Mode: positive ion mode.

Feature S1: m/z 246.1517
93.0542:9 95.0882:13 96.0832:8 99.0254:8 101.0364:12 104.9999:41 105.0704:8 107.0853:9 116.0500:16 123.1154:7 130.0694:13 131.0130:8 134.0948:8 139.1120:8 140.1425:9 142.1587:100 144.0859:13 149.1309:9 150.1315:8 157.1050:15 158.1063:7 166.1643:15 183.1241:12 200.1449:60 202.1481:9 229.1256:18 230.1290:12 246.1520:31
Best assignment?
Tentative composition C12H24NO2S+. Estimated probability 0.68. tR 360 s.
Peak formulas, by exact mass: m/z 99.0254 C5H7S+; m/z 104.9999 C3H5O2S+; m/z 105.0704 C8H9+; m/z 107.0853 C8H11+; m/z 123.1154 C9H15+; m/z 134.0948 C9H12N+; m/z 139.1120 C9H15O+; m/z 140.1425 C9H18N+; m/z 142.1587 C9H20N+; m/z 149.1309 C11H17+ (CH7NO2S lost); m/z 200.1449 C11H22NS+ (CH2O2 lost); m/z 229.1256 C12H21O2S+ (NH3 lost); m/z 246.1520 C12H24NO2S+ precursor

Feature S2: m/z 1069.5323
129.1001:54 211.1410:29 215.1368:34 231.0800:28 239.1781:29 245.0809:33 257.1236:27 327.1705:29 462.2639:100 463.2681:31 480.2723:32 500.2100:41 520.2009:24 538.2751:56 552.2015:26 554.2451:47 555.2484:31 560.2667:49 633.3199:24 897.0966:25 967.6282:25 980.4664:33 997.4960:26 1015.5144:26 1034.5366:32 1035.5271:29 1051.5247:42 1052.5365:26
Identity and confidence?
Mass differences fit H2O to 1051.5247. tR 361 s.

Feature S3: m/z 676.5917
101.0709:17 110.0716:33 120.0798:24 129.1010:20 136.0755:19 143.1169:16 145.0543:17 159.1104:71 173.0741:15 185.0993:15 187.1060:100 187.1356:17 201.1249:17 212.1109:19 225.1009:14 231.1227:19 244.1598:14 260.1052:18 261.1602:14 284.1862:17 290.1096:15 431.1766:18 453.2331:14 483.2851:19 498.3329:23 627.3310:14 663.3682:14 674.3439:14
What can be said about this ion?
Small ions: 136.0755 C8H10NO+, 101.0709 C4H9N2O+. Often a marker: 136.0755 (tyrosine immonium); isomers are possible. tR 369 s.

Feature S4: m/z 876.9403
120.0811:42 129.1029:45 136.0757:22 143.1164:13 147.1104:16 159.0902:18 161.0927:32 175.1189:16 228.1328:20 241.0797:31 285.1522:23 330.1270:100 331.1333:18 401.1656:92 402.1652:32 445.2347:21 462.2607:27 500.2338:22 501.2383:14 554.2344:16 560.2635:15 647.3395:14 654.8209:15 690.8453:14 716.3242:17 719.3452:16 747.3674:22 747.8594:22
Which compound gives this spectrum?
Small ions: 136.0757 C8H10NO+. Often a marker: 136.0757 (tyrosine immonium); isomers are possible. tR 370 s.

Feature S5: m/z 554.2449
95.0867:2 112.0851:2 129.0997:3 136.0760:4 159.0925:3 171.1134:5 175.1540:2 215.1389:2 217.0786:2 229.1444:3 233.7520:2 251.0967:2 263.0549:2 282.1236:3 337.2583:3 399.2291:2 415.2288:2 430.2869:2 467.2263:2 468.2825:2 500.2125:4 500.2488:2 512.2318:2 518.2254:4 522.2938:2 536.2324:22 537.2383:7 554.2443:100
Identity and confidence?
Mass differences fit H2O to 536.2324, 2 H2O to 518.2254, 3 H2O to 500.2125. Small ions: 136.0760 C8H10NO+. Often a marker: 136.0760 (tyrosine immonium); isomers are possible. tR 376 s.

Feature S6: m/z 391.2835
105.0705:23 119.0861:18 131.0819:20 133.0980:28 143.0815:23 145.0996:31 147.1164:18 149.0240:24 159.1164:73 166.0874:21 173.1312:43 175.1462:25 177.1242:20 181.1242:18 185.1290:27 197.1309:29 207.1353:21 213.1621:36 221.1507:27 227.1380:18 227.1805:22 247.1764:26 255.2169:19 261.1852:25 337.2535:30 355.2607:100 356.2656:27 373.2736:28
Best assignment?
The ion is C24H39O4+. tR 389 s.

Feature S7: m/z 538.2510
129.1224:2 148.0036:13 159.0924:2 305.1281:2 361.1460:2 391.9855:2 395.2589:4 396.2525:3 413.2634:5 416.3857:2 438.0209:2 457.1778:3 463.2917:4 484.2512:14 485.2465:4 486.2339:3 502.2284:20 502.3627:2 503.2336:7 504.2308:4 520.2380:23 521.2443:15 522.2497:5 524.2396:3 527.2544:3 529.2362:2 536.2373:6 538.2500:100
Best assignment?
Mass differences fit H2O to 520.2380, 2 H2O to 502.2284. tR 395 s.

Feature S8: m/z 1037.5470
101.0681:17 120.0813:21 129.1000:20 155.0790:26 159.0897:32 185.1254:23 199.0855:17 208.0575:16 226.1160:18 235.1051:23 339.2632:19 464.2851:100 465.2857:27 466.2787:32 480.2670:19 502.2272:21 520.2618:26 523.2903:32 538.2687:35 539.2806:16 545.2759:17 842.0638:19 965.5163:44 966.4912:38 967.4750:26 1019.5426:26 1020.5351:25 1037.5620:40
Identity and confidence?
Tentative composition C52H90KN2O12S2+. Another ion of the same compound would help confirm this. Estimated probability 0.74. tR 396 s.
Peak formulas, by exact mass: m/z 199.0855 C12H11N2O+; m/z 966.4912 C52H81KNO9S2+ (H9NO3 lost); m/z 967.4750 C47H80KN2O12S2+ (C5H10 lost); m/z 1019.5426 C52H88KN2O11S2+ (H2O lost); m/z 1037.5620 C52H90KN2O12S2+ precursor

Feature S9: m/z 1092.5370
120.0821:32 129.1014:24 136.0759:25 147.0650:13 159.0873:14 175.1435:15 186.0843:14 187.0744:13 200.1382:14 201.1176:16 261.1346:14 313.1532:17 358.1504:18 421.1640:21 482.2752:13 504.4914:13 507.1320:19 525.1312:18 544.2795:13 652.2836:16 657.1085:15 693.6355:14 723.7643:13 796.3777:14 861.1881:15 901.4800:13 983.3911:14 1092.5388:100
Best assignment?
Tentative composition C53H83NNaO21+. Another ion of the same compound would help confirm this. Estimated probability 0.72. tR 440 s.
Peak formulas, by exact mass: m/z 136.0759 C8H10NO+; m/z 147.0650 C6H11O4+; m/z 187.0744 C12H11O2+; m/z 261.1346 C15H19NO3+•; m/z 313.1532 C21H22NaO+; m/z 358.1504 C16H24NO8+; m/z 482.2752 C25H40NO8+; m/z 652.2836 C34H45NaO11+•; m/z 657.1085 C24H28NNaO19+•; m/z 901.4800 C45H73O18+; m/z 1092.5388 C53H83NNaO21+ precursor

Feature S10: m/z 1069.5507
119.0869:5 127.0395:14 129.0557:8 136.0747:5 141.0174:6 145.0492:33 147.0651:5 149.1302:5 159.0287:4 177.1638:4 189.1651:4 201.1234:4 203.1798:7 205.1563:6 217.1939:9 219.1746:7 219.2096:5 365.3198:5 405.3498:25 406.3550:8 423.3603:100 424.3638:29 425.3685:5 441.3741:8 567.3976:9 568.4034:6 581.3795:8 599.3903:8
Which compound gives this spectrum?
Tentatively Soyasaponin bg, CC1=C(O)C(=O)CC(OC2CC(C)(C)CC3C4=CCC5C6(C)CCC(OC7OC(C(=O)O)C(O)C(O)C7OC7OC(CO)C(O)C(O)C7OC7OC(C)C(O)C(O)C7O)C(C)(CO)C6CCC5(C)C4(C)CCC23C)O1 or a related isomer (C54H84O21, [M+H]+). Estimated probability 0.70. tR 441 s.
Peak formulas, by exact mass: m/z 127.0395 C6H7O3+; m/z 141.0174 C6H5O4+; m/z 145.0492 C6H9O4+; m/z 147.0651 C6H11O4+; m/z 159.0287 C6H7O5+; m/z 177.1638 C13H21+; m/z 203.1798 C15H23+; m/z 217.1939 C16H25+; m/z 219.1746 C15H23O+; m/z 219.2096 C16H27+; m/z 365.3198 C27H41+; m/z 405.3498 C30H45+; m/z 423.3603 C30H47O+; m/z 599.3903 C36H55O7+
Candidates for C54H84O21 [M+H]+, with the chance of each: Soyasaponin bg, CC1=C(O)C(=O)CC(OC2CC(C)(C)CC3C4=CCC5C6(C)CCC(OC7OC(C(=O)O)C(O)C(O)C7OC7OC(CO)C(O)C(O)C7OC7OC(C)C(O)C(O)C7O)C(C)(CO)C6CCC5(C)C4(C)CCC23C)O1 (70%); not listed (30%)

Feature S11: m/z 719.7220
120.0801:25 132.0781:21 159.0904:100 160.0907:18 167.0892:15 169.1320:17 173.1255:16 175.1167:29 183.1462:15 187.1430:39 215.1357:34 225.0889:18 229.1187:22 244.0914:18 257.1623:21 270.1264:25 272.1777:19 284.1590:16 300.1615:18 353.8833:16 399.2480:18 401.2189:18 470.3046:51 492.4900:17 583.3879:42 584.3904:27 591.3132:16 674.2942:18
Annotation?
Small ions: 159.0904 C10H11N2+. Often a marker: 159.0904 (tryptophan immonium); isomers are possible. tR 453 s.

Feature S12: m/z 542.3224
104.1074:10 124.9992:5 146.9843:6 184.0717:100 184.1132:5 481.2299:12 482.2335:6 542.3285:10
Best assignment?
Probably LPC 20:5, C28H48NO7P, as [M+H]+. Estimated probability 0.76. tR 487 s.
Peak formulas, by exact mass: m/z 104.1074 C5H14NO+; m/z 124.9992 C2H6O4P+; m/z 146.9843 C4H4O4P+; m/z 184.0717 C5H15NO4P+

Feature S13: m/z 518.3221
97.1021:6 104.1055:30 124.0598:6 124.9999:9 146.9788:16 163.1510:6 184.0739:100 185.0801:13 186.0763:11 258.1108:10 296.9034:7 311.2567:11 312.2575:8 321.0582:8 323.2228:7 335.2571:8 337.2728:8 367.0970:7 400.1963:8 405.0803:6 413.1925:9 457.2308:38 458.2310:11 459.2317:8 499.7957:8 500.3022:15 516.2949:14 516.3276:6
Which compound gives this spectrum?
Tentatively the lipid LPC 18:3 (C26H48NO7P, [M+H]+). Estimated probability 0.59. tR 493 s.
Peak formulas, by exact mass: m/z 104.1055 C5H14NO+; m/z 124.0598 C3H10NO4+; m/z 124.9999 C2H6O4P+; m/z 184.0739 C12H10NO+; m/z 311.2567 C19H35O3+; m/z 335.2571 C21H35O3+; m/z 337.2728 C21H37O3+

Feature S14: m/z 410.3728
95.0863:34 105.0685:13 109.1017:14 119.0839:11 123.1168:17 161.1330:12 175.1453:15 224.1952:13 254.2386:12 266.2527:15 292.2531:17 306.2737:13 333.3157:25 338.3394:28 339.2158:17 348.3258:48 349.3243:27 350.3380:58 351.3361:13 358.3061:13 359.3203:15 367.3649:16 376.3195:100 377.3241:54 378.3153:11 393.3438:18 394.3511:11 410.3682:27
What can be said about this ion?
Mass differences fit HNCO to 367.3649. Small ions: 123.1168 C9H15+, 109.1017 C8H13+. tR 495 s.

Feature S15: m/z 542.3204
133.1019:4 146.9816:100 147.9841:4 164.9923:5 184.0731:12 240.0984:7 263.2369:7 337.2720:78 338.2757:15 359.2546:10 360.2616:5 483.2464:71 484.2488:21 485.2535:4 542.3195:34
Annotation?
C26H50NNaO7P+; most likely C26H50NO7P as [M+Na]+. No structure assigned. Estimated probability 0.98. tR 502 s.
Peak formulas, by exact mass: m/z 146.9816 C2H5NaO4P+; m/z 164.9923 C2H7NaO5P+; m/z 263.2369 C18H31O+; m/z 360.2616 C17H40NNaO3P+; m/z 483.2464 C23H41NaO7P+ (C3H9N lost); m/z 542.3195 C26H50NNaO7P+ precursor

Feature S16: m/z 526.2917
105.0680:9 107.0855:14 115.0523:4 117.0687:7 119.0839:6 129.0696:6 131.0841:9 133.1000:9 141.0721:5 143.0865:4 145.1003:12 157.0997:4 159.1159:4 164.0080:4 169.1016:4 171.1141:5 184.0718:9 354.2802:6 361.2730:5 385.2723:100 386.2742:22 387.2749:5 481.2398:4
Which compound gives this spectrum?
Tentative composition C27H45NO7P+. Class: Glycerophospholipids. Estimated probability 0.84. tR 505 s.
Peak formulas, by exact mass: m/z 107.0855 C8H11+; m/z 117.0687 C9H9+; m/z 129.0696 C10H9+; m/z 131.0841 C10H11+; m/z 133.1000 C10H13+; m/z 145.1003 C11H13+; m/z 157.0997 C12H13+; m/z 159.1159 C12H15+; m/z 169.1016 C13H13+; m/z 184.0718 C5H15NO4P+; m/z 361.2730 C23H37O3+; m/z 385.2723 C25H37O3+

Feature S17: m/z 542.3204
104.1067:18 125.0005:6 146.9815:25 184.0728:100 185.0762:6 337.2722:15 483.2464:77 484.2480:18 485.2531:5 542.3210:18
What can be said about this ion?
Tentative composition C26H50NNaO7P+. Estimated probability 0.87. tR 508 s.
Peak formulas, by exact mass: m/z 104.1067 C5H14NO+; m/z 146.9815 C2H5NaO4P+; m/z 483.2464 C23H41NaO7P+ (C3H9N lost); m/z 542.3210 C26H50NNaO7P+ precursor

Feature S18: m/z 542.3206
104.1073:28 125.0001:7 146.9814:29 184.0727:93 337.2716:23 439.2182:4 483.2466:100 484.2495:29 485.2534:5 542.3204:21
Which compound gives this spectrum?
Tentative composition C26H50NNaO7P+. Class: Glycerophospholipids. Estimated probability 0.87. tR 510 s.
Peak formulas, by exact mass: m/z 104.1073 C5H14NO+; m/z 146.9814 C2H5NaO4P+; m/z 439.2182 C21H37NaO6P+; m/z 483.2466 C23H41NaO7P+ (C3H9N lost); m/z 542.3204 C26H50NNaO7P+ precursor

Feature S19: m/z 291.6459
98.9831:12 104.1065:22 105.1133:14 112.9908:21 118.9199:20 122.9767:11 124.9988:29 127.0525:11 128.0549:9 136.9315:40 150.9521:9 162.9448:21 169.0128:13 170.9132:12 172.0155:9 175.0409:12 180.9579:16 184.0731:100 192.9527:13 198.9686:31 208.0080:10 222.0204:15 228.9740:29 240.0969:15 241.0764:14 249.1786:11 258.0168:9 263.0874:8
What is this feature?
Not annotated. tR 512 s.

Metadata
Source: Mus musculus
MS platform: maXis
Preparation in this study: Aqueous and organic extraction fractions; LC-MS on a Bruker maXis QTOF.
Extract: aqueous
Title: Mouse dataset
